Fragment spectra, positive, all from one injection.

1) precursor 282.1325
124.041,6
131.001,5
149.011,6
152.034,8 "C7H6NO3+"
153.041,16 "C7H7NO3+•"
154.053,8
164.106,4 "C10H14NO+"
190.087,6 "C11H12NO2+ loss of C3H8O3"
208.096,100 "C11H14NO3+ loss of C3H6O2"
209.100,13
Annotation: C14H20NO5+; most likely C14H19NO5 as [M+H]+. No structure assigned. Estimated probability 0.83. Eluted at 4.6 min.

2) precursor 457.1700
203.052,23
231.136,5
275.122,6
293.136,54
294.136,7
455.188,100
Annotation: Tentative composition C21H29O11+. This scan alone may not settle the call. Some main peaks are unassigned, so the spectrum may be mixed. Eluted at 3.7 min.

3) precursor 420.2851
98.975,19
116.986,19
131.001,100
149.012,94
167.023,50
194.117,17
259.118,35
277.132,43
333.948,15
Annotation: Tentative composition C23H38N3O4+. This scan alone may not settle the call. Eluted at 4.5 min.

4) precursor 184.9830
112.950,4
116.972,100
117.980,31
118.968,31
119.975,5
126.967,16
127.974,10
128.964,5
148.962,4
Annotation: Likely inorganic or metal-containing ion. Estimated probability 0.80. Eluted at 11.0 min.

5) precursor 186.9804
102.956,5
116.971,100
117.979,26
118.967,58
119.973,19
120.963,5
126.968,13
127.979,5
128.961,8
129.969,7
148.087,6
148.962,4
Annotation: Likely inorganic or metal-containing ion. Estimated probability 0.80. Eluted at 10.6 min.

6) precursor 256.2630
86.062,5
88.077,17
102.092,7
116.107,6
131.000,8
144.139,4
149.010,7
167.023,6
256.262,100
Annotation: Ion formula C16H34NO+; adduct and structure open. This scan alone may not settle the call. Eluted at 7.8 min.

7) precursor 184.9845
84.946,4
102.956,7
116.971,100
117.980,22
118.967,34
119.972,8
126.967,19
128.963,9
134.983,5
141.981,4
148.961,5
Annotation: Likely inorganic or metal-containing ion. Estimated probability 0.80. Eluted at 10.6 min.

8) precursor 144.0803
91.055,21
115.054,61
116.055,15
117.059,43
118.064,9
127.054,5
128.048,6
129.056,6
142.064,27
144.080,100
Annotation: Ion formula C10H10N+; adduct and structure open. Eluted at 4.9 min.

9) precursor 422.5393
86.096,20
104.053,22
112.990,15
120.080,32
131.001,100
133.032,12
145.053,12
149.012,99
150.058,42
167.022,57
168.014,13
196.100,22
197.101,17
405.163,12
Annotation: By mass alone: 86.096 C5H12N+. No confident formula. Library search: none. Eluted at 4.0 min.

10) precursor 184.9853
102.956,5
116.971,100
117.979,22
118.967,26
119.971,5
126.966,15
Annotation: Likely inorganic or metal-containing ion. Estimated probability 0.80. Eluted at 10.5 min.

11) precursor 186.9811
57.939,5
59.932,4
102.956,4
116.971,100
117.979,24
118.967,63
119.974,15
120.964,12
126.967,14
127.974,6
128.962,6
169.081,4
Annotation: Likely inorganic or metal-containing ion. Estimated probability 0.80. Eluted at 10.8 min.

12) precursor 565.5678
281.295,15 "C18H37N2+"
282.279,100 "C18H36NO+"
283.283,18
299.306,27 "C18H39N2O+"
300.308,8
309.324,13
310.311,91 "C20H40NO+"
311.312,21
327.335,22 "C20H43N2O+"
328.340,6
565.568,6 "precursor"
Annotation: [M+H]+ of C36H72N2O2; probably N-[2-(hexadecanoylamino)ethyl]octadecanamide, CCCCCCCCCCCCCCCCCC(=O)NCCNC(=O)CCCCCCCCCCCCCCC or a near isomer. Likely class: Fatty Acyls. Estimated probability 0.73. Eluted at 9.8 min.
Candidates for C36H72N2O2 [M+H]+, with the chance of each: N-[2-(hexadecanoylamino)ethyl]octadecanamide, CCCCCCCCCCCCCCCCCC(=O)NCCNC(=O)CCCCCCCCCCCCCCC (0.73); other (0.27)

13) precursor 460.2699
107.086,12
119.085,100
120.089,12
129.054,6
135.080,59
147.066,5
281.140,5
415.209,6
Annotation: By mass alone: 135.080 C9H11O+, 119.085 C9H11+, 107.086 C8H11+. No confident formula. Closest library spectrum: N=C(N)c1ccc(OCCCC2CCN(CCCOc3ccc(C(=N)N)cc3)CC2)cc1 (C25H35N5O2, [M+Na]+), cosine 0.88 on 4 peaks; too weak to name it. Eluted at 5.8 min.

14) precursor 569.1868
85.029,4 "C4H5O2+"
97.028,8 "C5H5O2+"
107.049,100 "C7H7O+"
108.053,10
115.039,8 "C5H7O3+"
127.039,5 "C6H7O3+"
133.049,7 "C5H9O4+"
145.049,5 "C6H9O4+"
149.060,9 "C9H9O2+"
169.049,44 "C8H9O4+"
229.155,5
275.091,99 "C15H15O5+"
276.095,17
317.101,8 "C17H17O6+"
341.103,5 "C19H17O6+"
Annotation: C26H33O14+; most likely C26H32O14 as [M+H]+. No structure assigned. Likely class: Flavonoids. Estimated probability 1.00. Eluted at 3.5 min.
Candidates for C26H32O14 [M+H]+, with the chance of each: O=C(CCc1ccc(O)cc1)c1c(O)cc(O)cc1OC1OC(COC2OCC(O)C(O)C2O)C(O)C(O)C1O (0.30); Phloretin xylosyl-galactoside, O=C(CCc1ccc(O)cc1)c1c(O)cc(O)cc1OC1OC(CO)C(O)C(O)C1OC1OC(CO)C(O)C1O (0.04); other (0.66)

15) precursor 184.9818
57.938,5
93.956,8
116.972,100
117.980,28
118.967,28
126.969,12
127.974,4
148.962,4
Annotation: Likely inorganic or metal-containing ion. Estimated probability 0.80. Eluted at 11.3 min.

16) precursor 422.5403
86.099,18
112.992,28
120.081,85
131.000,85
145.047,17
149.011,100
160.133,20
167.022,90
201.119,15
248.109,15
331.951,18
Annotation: By mass alone: 160.133 C8H18NO2+. No confident formula. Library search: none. Eluted at 4.1 min.

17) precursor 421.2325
131.001,22
146.982,43 "C2H5NaO4P+"
149.011,18
167.022,7
203.046,11
221.053,27 "C6H15NaO5P+"
223.050,4
239.043,4
257.055,3
321.144,72 "C12H27NaO6P+"
322.149,10
331.957,3
415.980,3
419.185,6
421.234,100 "precursor"
Annotation: Likely Tri(butoxyethyl)phosphate, CCCCOCCOP(=O)(OCCOCCCC)OCCOCCCC (C18H39O7P, [M+Na]+). Likely class: Organic phosphoric acids and derivatives. Estimated probability 0.90. Eluted at 6.8 min.
Candidates for C18H39O7P [M+Na]+, with the chance of each: Tri(butoxyethyl)phosphate, CCCCOCCOP(=O)(OCCOCCCC)OCCOCCCC (0.90); other (0.10)

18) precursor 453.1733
86.097,9
110.072,4
141.105,4
149.012,4
159.088,5
208.094,8
222.114,10
255.079,7
291.157,100 "C15H24NaO4+"
292.162,18
293.171,18 "C15H26NaO4+"
294.180,7
Annotation: C20H30NaO10+; most likely C20H30O10 as [M+Na]+. No structure assigned. This scan alone may not settle the call. Estimated probability 0.92. Eluted at 3.8 min.

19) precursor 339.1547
166.049,45 "C8H8NO3+"
180.064,15 "C9H10NO3+"
204.101,5 "C12H14NO2+"
222.112,100 "C12H16NO3+"
223.116,17
Annotation: C16H23N2O6+; most likely C16H22N2O6 as [M+H]+. No structure assigned. Estimated probability 0.75. Eluted at 3.8 min.
Candidates for C16H22N2O6 [M+H]+, with the chance of each: CC(C)CC(Nc1cc(C(=O)O)ccc1O)C(=O)NC(C)C(=O)O (in silico) (0.15); other (0.85)

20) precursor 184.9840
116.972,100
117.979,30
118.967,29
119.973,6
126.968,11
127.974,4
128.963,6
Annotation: Likely inorganic or metal-containing ion. Estimated probability 0.80. Eluted at 10.7 min.

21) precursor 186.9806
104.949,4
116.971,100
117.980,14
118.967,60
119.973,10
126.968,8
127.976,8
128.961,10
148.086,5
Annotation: Likely inorganic or metal-containing ion. Estimated probability 0.80. Eluted at 11.2 min.

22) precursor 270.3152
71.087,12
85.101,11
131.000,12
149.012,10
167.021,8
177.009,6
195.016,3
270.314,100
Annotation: Ion formula C18H40N+; adduct and structure open. Eluted at 7.4 min.

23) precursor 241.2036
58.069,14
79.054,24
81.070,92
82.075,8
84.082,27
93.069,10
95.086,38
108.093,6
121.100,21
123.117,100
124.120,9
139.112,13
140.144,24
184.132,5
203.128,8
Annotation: By mass alone: 140.144 C9H18N+. No confident formula. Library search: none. Eluted at 4.0 min.

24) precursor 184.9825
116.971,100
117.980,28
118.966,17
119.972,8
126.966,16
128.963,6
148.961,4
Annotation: Likely inorganic or metal-containing ion. Estimated probability 0.80. Eluted at 11.3 min.

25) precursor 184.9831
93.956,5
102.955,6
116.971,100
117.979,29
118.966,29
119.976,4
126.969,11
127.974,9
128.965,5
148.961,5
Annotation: Likely inorganic or metal-containing ion. Estimated probability 0.80. Eluted at 10.9 min.

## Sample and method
Source given for the study: food metagenome
Mass spectrometer: maXis
Method: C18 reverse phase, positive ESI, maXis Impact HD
Extract: methanol
Time: day 12 of fermentation
Strain: apple variety Ribston Pippen
Latitude and longitude as deposited: 33.07 N, 116.59 W
Material: supernatant from fermenting juice
Project: GFOP - Food - Plate1-26;28
MassIVE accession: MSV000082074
